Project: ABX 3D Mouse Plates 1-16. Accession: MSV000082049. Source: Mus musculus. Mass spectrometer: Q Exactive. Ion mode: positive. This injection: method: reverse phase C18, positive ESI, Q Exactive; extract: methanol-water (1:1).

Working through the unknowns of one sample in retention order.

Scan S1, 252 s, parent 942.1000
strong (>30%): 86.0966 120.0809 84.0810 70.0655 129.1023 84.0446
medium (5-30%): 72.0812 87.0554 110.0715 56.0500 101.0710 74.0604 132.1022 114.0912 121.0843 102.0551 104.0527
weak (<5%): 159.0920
By mass alone: 132.1022 C6H14NO2+, 129.1023 C6H13N2O+, 120.0809 C8H10N+, 114.0912 C6H12NO+, 110.0715 C5H8N3+, 102.0551 C4H8NO2+, 101.0710 C4H9N2O+, 87.0554 C3H7N2O+, 86.0966 C5H12N+, 84.0810 C5H10N+, 84.0446 C4H6NO+, 74.0604 C3H8NO+, 72.0812 C4H10N+, 70.0655 C4H8N+, 56.0500 C3H6N+.

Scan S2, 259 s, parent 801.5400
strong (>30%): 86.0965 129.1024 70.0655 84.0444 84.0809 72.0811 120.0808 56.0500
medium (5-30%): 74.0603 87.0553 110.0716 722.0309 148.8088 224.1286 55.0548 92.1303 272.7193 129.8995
By mass alone: 129.1024 C6H13N2O+, 120.0808 C8H10N+, 110.0716 C5H8N3+, 87.0553 C3H7N2O+, 86.0965 C5H12N+, 84.0809 C5H10N+, 84.0444 C4H6NO+, 74.0603 C3H8NO+, 72.0811 C4H10N+, 70.0655 C4H8N+, 56.0500 C3H6N+, 55.0548 C4H7+.

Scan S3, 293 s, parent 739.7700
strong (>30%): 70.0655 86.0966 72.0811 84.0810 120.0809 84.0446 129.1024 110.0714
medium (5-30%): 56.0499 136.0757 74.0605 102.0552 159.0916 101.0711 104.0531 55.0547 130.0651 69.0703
By mass alone: 159.0916 C10H11N2+, 136.0757 C8H10NO+, 130.0651 C9H8N+, 129.1024 C6H13N2O+, 120.0809 C8H10N+, 110.0714 C5H8N3+, 102.0552 C4H8NO2+, 101.0711 C4H9N2O+, 86.0966 C5H12N+, 84.0810 C5H10N+, 84.0446 C4H6NO+, 74.0605 C3H8NO+, 72.0811 C4H10N+, 70.0655 C4H8N+, 69.0703 C5H9+, 56.0499 C3H6N+, 55.0547 C4H7+.

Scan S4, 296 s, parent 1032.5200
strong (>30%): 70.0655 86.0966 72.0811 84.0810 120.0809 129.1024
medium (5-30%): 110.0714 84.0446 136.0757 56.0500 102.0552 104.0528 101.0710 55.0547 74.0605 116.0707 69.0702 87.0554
By mass alone: 136.0757 C8H10NO+, 129.1024 C6H13N2O+, 120.0809 C8H10N+, 116.0707 C5H10NO2+, 110.0714 C5H8N3+, 102.0552 C4H8NO2+, 101.0710 C4H9N2O+, 87.0554 C3H7N2O+, 86.0966 C5H12N+, 84.0810 C5H10N+, 84.0446 C4H6NO+, 74.0605 C3H8NO+, 72.0811 C4H10N+, 70.0655 C4H8N+, 69.0702 C5H9+, 56.0500 C3H6N+, 55.0547 C4H7+.

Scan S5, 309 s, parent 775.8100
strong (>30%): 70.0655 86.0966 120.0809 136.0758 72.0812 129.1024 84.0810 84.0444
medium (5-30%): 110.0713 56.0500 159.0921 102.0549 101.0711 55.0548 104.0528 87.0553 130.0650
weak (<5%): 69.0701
By mass alone: 159.0921 C10H11N2+, 136.0758 C8H10NO+, 130.0650 C9H8N+, 129.1024 C6H13N2O+, 120.0809 C8H10N+, 110.0713 C5H8N3+, 102.0549 C4H8NO2+, 101.0711 C4H9N2O+, 87.0553 C3H7N2O+, 86.0966 C5H12N+, 84.0810 C5H10N+, 84.0444 C4H6NO+, 72.0812 C4H10N+, 70.0655 C4H8N+, 56.0500 C3H6N+, 55.0548 C4H7+.

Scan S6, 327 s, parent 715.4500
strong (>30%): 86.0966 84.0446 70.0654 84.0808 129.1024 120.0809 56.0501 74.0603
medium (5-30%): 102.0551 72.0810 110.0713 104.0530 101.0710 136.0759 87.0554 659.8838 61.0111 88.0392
By mass alone: 136.0759 C8H10NO+, 129.1024 C6H13N2O+, 120.0809 C8H10N+, 110.0713 C5H8N3+, 102.0551 C4H8NO2+, 101.0710 C4H9N2O+, 88.0392 C3H6NO2+, 87.0554 C3H7N2O+, 86.0966 C5H12N+, 84.0808 C5H10N+, 84.0446 C4H6NO+, 74.0603 C3H8NO+, 72.0810 C4H10N+, 70.0654 C4H8N+, 56.0501 C3H6N+.

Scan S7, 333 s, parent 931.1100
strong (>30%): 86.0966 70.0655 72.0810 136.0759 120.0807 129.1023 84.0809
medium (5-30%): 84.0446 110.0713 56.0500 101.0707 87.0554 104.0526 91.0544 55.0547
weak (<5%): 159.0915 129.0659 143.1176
By mass alone: 136.0759 C8H10NO+, 129.1023 C6H13N2O+, 120.0807 C8H10N+, 110.0713 C5H8N3+, 101.0707 C4H9N2O+, 91.0544 C7H7+, 87.0554 C3H7N2O+, 86.0966 C5H12N+, 84.0809 C5H10N+, 84.0446 C4H6NO+, 72.0810 C4H10N+, 70.0655 C4H8N+, 56.0500 C3H6N+, 55.0547 C4H7+.

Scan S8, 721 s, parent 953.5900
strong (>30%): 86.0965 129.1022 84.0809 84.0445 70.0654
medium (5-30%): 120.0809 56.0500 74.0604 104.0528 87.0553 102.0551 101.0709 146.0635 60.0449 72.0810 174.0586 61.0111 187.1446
By mass alone: 129.1022 C6H13N2O+, 120.0809 C8H10N+, 102.0551 C4H8NO2+, 101.0709 C4H9N2O+, 87.0553 C3H7N2O+, 86.0965 C5H12N+, 84.0809 C5H10N+, 84.0445 C4H6NO+, 74.0604 C3H8NO+, 72.0810 C4H10N+, 70.0654 C4H8N+, 60.0449 C2H6NO+, 56.0500 C3H6N+.
